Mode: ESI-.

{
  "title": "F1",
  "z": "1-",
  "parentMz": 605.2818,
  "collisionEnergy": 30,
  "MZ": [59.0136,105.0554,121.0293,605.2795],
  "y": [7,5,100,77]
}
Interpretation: Not annotated. RT = 9.4 min

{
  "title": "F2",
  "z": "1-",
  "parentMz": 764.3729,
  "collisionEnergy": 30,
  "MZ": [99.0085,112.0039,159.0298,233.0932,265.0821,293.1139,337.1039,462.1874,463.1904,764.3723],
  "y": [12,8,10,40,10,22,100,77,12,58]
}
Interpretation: No annotation. RT = 9.4 min

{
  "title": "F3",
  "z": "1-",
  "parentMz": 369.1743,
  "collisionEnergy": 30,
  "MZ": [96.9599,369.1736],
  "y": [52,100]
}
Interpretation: Tentatively epiandrosterone sulfate, CC12CCC3C(CCC4CC(OS(=O)(=O)O)CCC43C)C1CCC2=O or a related isomer (C19H30O5S, [M-H]-). RT = 9.7 min.
Peaks:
369.1736 = C19H29O5S- (precursor)
96.9599 = HO4S-
Possible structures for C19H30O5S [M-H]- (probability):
0.48 epiandrosterone sulfate, CC12CCC3C(CCC4CC(OS(=O)(=O)O)CCC43C)C1CCC2=O
0.08 CC12CCCC1C1CC=C3CC(O)(OS(=O)(=O)O)CCC3(C)C1CC2
0.07 CC12CCC(OS(=O)(=O)O)CC1=CCC1C2CCC2(C)C(O)CCC12
0.05 5alpha-dihydrotestosterone sulfate, CC12CCC(=O)CC1CCC1C2CCC2(C)C(OS(=O)(=O)O)CCC12
0.32 other

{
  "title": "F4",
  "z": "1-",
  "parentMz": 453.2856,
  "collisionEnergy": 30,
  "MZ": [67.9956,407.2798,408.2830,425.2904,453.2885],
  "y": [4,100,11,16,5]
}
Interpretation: Best ion formula, uncertain: C25H41O7-. RT = 9.8 min.
Peaks:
453.2885 = C25H41O7- (precursor)
425.2904 = C24H41O6- (CO lost)
407.2798 = C24H39O5- (CH2O2 lost)

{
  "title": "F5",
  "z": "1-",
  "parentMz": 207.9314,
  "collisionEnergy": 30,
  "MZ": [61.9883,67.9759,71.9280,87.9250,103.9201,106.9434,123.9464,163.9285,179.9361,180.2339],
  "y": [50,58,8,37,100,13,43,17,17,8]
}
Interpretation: Likely inorganic or metal-containing ion. RT = 9.8 min

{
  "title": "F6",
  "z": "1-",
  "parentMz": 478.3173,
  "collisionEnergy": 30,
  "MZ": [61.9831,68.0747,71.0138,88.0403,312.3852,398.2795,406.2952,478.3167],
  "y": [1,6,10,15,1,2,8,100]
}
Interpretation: Best ion formula, uncertain: C27H44NO6-. RT = 9.9 min.
Peaks:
478.3167 = C27H44NO6- (precursor)
406.2952 = C24H40NO4- (C3H4O2 lost)
88.0403 = C3H6NO2-
71.0138 = C3H3O2-

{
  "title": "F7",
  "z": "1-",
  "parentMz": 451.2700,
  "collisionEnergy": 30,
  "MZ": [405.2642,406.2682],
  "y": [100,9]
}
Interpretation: The ion is C25H39O7-. A better scan would help confirm this. RT = 10.0 min.
Peaks:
405.2642 = C24H37O5- (CH2O2 lost)

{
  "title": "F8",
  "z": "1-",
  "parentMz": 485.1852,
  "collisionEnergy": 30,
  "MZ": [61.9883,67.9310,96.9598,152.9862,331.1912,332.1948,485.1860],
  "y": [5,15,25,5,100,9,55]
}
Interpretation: Best ion formula, uncertain: C23H33O9S-. RT = 10.3 min.
Peaks:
485.1860 = C23H33O9S- (precursor)
331.1912 = C20H27O4- (C3H6O5S lost)
152.9862 = C3H5O5S-
96.9598 = HO4S-

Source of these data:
Mass spectrometer: Thermo Scientific Q Exactive Plus
